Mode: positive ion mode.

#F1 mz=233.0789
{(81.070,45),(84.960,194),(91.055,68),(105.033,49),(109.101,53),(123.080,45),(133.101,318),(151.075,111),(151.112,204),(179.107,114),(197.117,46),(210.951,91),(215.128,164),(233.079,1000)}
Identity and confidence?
Composition C11H14NaO4+; not identified further. Another ion of the same compound would help confirm this. Retention 136 s.

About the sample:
Acquired on: Q Exactive
Run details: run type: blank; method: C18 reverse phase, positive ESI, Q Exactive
